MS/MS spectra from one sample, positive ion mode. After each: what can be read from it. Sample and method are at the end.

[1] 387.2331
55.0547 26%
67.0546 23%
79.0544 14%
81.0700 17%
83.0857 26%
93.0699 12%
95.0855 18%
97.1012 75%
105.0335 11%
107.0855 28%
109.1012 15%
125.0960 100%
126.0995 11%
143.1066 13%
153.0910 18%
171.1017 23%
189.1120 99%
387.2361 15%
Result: Candidate ion formulas, none certain: C15H35N2O9+ (93% of fragment height). Fragments with one fitting formula: 109.1012 C8H13+, 107.0855 C8H11+, 97.1012 C7H13+, 95.0855 C7H11+, 93.0699 C7H9+, 83.0857 C6H11+, 81.0700 C6H9+, 79.0544 C6H7+, 67.0546 C5H7+, 55.0547 C4H7+. Retention 4.0 min.

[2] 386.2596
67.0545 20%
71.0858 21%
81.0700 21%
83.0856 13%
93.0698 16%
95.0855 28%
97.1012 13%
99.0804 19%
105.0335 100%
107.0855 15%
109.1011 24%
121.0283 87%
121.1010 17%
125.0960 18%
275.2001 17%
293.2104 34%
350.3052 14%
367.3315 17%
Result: Fragments with one fitting formula: 121.1010 C9H13+, 109.1011 C8H13+, 107.0855 C8H11+, 97.1012 C7H13+, 95.0855 C7H11+, 93.0698 C7H9+, 83.0856 C6H11+, 81.0700 C6H9+, 71.0858 C5H11+, 67.0545 C5H7+. Retention 4.2 min.

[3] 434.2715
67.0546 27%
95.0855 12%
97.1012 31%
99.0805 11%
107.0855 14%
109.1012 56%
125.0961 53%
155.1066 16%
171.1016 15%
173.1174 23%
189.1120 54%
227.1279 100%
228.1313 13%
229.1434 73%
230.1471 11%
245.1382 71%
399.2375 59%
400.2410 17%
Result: Fragments with one fitting formula: 173.1174 C9H17O3+, 109.1012 C8H13+, 107.0855 C8H11+, 97.1012 C7H13+, 95.0855 C7H11+, 67.0546 C5H7+. Retention 4.1 min.

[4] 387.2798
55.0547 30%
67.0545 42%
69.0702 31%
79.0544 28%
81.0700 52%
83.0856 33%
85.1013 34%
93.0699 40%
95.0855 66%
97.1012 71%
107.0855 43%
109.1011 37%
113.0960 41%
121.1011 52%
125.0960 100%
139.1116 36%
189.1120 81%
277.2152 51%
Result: Fragments with one fitting formula: 121.1011 C9H13+, 109.1011 C8H13+, 107.0855 C8H11+, 97.1012 C7H13+, 95.0855 C7H11+, 93.0699 C7H9+, 85.1013 C6H13+, 83.0856 C6H11+, 81.0700 C6H9+, 79.0544 C6H7+, 69.0702 C5H9+, 67.0545 C5H7+, 55.0547 C4H7+. Retention 4.1 min.

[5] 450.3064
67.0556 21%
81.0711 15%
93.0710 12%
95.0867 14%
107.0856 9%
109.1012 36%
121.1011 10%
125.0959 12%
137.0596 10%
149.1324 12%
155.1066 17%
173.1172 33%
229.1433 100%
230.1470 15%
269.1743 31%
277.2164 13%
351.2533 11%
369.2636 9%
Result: Fragments with one fitting formula: 149.1324 C11H17+, 121.1011 C9H13+, 109.1012 C8H13+, 107.0856 C8H11+. Retention 4.1 min.

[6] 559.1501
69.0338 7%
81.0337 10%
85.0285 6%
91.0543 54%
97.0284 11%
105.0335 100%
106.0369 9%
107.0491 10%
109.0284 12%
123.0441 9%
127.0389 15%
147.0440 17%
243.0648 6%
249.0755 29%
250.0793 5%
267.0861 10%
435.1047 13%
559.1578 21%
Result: Fragments with one fitting formula: 123.0441 C7H7O2+, 91.0543 C7H7+, 85.0285 C4H5O2+, 81.0337 C5H5O+, 69.0338 C4H5O+. Often a marker: 91.0543 (benzyl or tropylium); isomers are possible. Retention 4.0 min.

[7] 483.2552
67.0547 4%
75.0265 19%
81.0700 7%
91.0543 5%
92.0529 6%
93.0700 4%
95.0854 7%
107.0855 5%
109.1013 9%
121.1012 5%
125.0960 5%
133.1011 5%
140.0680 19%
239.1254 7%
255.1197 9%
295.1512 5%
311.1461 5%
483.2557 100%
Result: Fragments with one fitting formula: 133.1011 C10H13+, 121.1012 C9H13+, 109.1013 C8H13+, 107.0855 C8H11+, 95.0854 C7H11+, 93.0700 C7H9+, 91.0543 C7H7+, 81.0700 C6H9+, 67.0547 C5H7+. Often a marker: 91.0543 (benzyl or tropylium); isomers are possible. Retention 4.0 min.

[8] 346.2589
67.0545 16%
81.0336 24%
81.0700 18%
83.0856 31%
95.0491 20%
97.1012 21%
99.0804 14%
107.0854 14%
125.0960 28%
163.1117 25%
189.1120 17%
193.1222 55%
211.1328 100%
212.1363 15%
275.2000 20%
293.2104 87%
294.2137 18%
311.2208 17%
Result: C18H36NO5+; most likely C18H32O5 as [M+NH4]+. No structure assigned. (p = 0.97). Retention 4.0 min.
Assigned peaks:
  67.0545 C5H7+
  81.0336 C5H5O+
  81.0700 C6H9+
  83.0856 C6H11+
  95.0491 C6H7O+
  97.1012 C7H13+
  99.0804 C6H11O+
  107.0854 C8H11+
  125.0960 C8H13O+
  163.1117 C11H15O+
  189.1120 C9H17O4+
  275.2000 C18H27O2+ (H9NO3 lost)
  293.2104 C18H29O3+ (2 H2O + NH3 lost)
  311.2208 C18H31O4+ (H2O + NH3 lost)

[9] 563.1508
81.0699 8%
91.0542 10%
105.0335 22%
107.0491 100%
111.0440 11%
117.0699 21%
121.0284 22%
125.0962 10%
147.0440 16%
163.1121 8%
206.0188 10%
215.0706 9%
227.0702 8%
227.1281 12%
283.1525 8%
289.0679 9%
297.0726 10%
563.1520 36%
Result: Candidate ion formulas, none certain: C28H28NaO11+ (100% of fragment height); C25H27N2O13+ (96% of fragment height). Fragments with one fitting formula: 163.1121 C11H15O+, 125.0962 C8H13O+, 117.0699 C9H9+, 91.0542 C7H7+, 81.0699 C6H9+. Retention 4.0 min.

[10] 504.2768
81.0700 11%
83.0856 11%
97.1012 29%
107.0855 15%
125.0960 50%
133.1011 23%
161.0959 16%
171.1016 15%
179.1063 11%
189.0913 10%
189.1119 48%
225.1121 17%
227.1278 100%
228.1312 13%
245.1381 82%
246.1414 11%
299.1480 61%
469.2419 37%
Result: Candidate ion formulas, none certain: C28H42NO5S+ (93% of fragment height). Losses from the precursor: H2O + NH3 to 469.2419. Fragments with one fitting formula: 133.1011 C10H13+, 107.0855 C8H11+, 97.1012 C7H13+, 83.0856 C6H11+, 81.0700 C6H9+. Retention 4.1 min.

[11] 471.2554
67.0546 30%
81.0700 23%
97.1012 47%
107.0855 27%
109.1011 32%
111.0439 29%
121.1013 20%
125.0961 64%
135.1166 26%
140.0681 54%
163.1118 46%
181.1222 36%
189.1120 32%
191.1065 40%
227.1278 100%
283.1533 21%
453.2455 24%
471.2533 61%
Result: Losses from the precursor: H2O to 453.2455. Fragments with one fitting formula: 135.1166 C10H15+, 121.1013 C9H13+, 109.1011 C8H13+, 107.0855 C8H11+, 97.1012 C7H13+, 81.0700 C6H9+, 67.0546 C5H7+. Retention 4.0 min.

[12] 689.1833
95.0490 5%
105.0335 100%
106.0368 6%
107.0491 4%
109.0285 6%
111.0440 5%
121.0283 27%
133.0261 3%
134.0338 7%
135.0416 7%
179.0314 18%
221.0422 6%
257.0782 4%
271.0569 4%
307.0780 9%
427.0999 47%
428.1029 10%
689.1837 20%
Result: Candidate ion formulas, none certain: C34H34NaO14+ (96% of fragment height). Fragments with one fitting formula: 109.0285 C6H5O2+. Retention 4.1 min.

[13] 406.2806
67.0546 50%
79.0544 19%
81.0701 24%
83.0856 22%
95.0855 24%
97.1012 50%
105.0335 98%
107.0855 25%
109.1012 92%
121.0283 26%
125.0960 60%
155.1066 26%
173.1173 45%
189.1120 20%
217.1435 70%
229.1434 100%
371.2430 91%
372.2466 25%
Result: Tentative composition C20H40NO7+. This spectrum alone may not be enough to confirm it. (p = 0.56). Retention 4.1 min.
Assigned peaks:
  67.0546 C5H7+
  79.0544 C6H7+
  81.0701 C6H9+
  83.0856 C6H11+
  95.0855 C7H11+
  97.1012 C7H13+
  105.0335 C7H5O+
  107.0855 C8H11+
  109.1012 C8H13+
  121.0283 C7H5O2+
  125.0960 C8H13O+
  155.1066 C9H15O2+
  173.1173 C9H17O3+
  189.1120 C9H17O4+
  217.1435 C11H21O4+
  229.1434 C12H21O4+
  371.2430 C20H35O6+ (H2O + NH3 lost)

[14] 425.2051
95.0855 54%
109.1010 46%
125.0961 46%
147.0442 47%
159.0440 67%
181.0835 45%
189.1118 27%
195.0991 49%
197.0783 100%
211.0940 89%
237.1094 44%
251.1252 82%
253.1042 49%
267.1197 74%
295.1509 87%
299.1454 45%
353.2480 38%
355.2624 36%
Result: Fragments with one fitting formula: 109.1010 C8H13+, 95.0855 C7H11+. Retention 4.0 min.

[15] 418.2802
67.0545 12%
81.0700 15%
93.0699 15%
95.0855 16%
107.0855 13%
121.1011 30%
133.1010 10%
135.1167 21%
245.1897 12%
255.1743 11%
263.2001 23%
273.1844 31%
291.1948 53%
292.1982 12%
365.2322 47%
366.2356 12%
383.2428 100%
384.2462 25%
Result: Tentatively the lipid MG 18:3;O3 (C21H36O7, [M+NH4]+). (p = 0.56). Retention 4.2 min.
Assigned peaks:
  67.0545 C5H7+
  81.0700 C6H9+
  93.0699 C7H9+
  95.0855 C7H11+
  107.0855 C8H11+
  121.1011 C9H13+
  133.1010 C10H13+
  135.1167 C10H15+
  255.1743 C18H23O+
  273.1844 C18H25O2+
  291.1948 C18H27O3+
  365.2322 C21H33O5+ (2 H2O + NH3 lost)
  383.2428 C21H35O6+ (H2O + NH3 lost)

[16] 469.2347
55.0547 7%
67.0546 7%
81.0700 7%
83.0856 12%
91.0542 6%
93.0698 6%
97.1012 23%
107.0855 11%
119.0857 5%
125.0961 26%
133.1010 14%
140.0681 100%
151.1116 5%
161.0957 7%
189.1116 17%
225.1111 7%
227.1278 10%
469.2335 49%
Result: Fragments with one fitting formula: 133.1010 C10H13+, 119.0857 C9H11+, 107.0855 C8H11+, 97.1012 C7H13+, 93.0698 C7H9+, 91.0542 C7H7+, 83.0856 C6H11+, 81.0700 C6H9+, 67.0546 C5H7+, 55.0547 C4H7+. Retention 4.1 min.

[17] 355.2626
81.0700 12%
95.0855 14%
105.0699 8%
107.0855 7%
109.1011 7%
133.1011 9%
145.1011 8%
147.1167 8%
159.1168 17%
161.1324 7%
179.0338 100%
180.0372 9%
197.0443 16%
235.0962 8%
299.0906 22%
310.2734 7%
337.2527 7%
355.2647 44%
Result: Composition C24H35O2+; not identified further. Possibly formed in the source. Some main peaks are unassigned, so the spectrum may be mixed. Retention 4.1 min.

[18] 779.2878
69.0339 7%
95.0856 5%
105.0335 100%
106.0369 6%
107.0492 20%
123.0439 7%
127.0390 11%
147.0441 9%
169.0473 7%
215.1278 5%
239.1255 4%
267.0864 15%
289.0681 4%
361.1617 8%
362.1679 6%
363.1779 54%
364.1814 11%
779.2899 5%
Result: Fragments with one fitting formula: 127.0390 C6H7O3+, 107.0492 C7H7O+, 69.0339 C4H5O+. Retention 4.1 min.

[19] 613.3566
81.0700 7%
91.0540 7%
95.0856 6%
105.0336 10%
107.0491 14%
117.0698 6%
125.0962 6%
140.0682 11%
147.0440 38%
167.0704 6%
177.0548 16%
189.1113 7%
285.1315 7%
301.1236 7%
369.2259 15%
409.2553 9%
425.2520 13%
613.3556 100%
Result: Fragments with one fitting formula: 125.0962 C8H13O+, 117.0698 C9H9+, 95.0856 C7H11+, 91.0540 C7H7+, 81.0700 C6H9+. Often a marker: 91.0540 (benzyl or tropylium); isomers are possible. Retention 4.0 min.

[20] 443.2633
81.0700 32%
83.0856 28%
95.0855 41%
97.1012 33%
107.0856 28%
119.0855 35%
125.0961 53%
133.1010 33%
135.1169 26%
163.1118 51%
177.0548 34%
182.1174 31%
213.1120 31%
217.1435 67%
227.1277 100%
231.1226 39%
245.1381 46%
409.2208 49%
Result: C23H39O8+; most likely C23H38O8 as [M+H]+. No structure assigned. (p = 0.86). Retention 4.2 min.
Assigned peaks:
  81.0700 C6H9+
  83.0856 C6H11+
  95.0855 C7H11+
  97.1012 C7H13+
  107.0856 C8H11+
  119.0855 C9H11+
  125.0961 C8H13O+
  133.1010 C10H13+
  135.1169 C10H15+
  163.1118 C11H15O+
  177.0548 C10H9O3+
  213.1120 C11H17O4+
  217.1435 C11H21O4+
  227.1277 C12H19O4+
  231.1226 C11H19O5+
  245.1381 C12H21O5+
  409.2208 C22H33O7+ (CH6O lost)

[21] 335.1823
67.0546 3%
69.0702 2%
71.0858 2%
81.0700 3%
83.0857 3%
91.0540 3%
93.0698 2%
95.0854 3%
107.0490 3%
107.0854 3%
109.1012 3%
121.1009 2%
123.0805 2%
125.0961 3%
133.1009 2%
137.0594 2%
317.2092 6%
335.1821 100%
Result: Fragments with one fitting formula: 133.1009 C10H13+, 121.1009 C9H13+, 109.1012 C8H13+, 107.0854 C8H11+, 95.0854 C7H11+, 93.0698 C7H9+, 91.0540 C7H7+, 83.0857 C6H11+, 81.0700 C6H9+, 71.0858 C5H11+, 69.0702 C5H9+, 67.0546 C5H7+. Often a marker: 91.0540 (benzyl or tropylium); isomers are possible. Retention 4.2 min.

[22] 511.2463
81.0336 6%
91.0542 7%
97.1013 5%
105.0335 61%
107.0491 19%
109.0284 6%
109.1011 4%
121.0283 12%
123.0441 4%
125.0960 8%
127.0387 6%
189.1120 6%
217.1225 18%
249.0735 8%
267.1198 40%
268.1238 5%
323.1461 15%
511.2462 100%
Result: Candidate ion formulas, none certain: C25H39N2O7S+ (94% of fragment height). Fragments with one fitting formula: 123.0441 C7H7O2+, 109.1011 C8H13+, 97.1013 C7H13+, 91.0542 C7H7+, 81.0336 C5H5O+. Retention 4.0 min.

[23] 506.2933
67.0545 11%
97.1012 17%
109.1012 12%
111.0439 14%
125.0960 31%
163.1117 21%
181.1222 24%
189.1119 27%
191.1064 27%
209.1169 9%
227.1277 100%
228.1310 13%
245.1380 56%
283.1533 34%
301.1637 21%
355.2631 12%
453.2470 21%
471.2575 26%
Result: Tentative composition C24H44NO10+. (p = 0.88). Retention 4.0 min.
Assigned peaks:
  67.0545 C5H7+
  97.1012 C7H13+
  109.1012 C8H13+
  111.0439 C6H7O2+
  125.0960 C8H13O+
  163.1117 C11H15O+
  181.1222 C11H17O2+
  189.1119 C9H17O4+
  191.1064 C12H15O2+
  209.1169 C12H17O3+
  227.1277 C12H19O4+
  245.1380 C12H21O5+
  283.1533 C15H23O5+
  301.1637 C15H25O6+
  453.2470 C24H37O8+ (2 H2O + NH3 lost)
  471.2575 C24H39O9+ (H2O + NH3 lost)

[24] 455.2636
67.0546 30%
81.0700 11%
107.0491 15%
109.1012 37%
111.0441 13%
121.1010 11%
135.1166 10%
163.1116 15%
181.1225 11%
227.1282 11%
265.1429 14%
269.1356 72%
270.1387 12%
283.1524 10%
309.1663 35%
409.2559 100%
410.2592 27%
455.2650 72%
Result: Tentative composition C24H39O8+. This spectrum alone may not be enough to confirm it. Retention 4.1 min.

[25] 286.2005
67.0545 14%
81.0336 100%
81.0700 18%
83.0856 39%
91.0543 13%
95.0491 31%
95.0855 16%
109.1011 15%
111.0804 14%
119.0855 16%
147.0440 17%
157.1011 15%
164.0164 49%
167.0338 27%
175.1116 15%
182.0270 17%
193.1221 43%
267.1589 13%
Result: C15H28NO4+; most likely C15H24O4 as [M+NH4]+. No structure assigned. (p = 0.77). Retention 4.2 min.
Assigned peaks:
  67.0545 C5H7+
  81.0336 C5H5O+
  81.0700 C6H9+
  83.0856 C6H11+
  91.0543 C7H7+
  95.0491 C6H7O+
  95.0855 C7H11+
  109.1011 C8H13+
  111.0804 C7H11O+
  119.0855 C9H11+
  147.0440 C9H7O2+
  157.1011 C12H13+
  175.1116 C12H15O+
  193.1221 C12H17O2+ (C3H11NO2 lost)

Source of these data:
Organism or sample type: Mus musculus
Acquired on: Q Exactive
Method: C18 UHPLC, Q Exactive, positive mode
Material: feces
Strain: C57BL/6N
Title: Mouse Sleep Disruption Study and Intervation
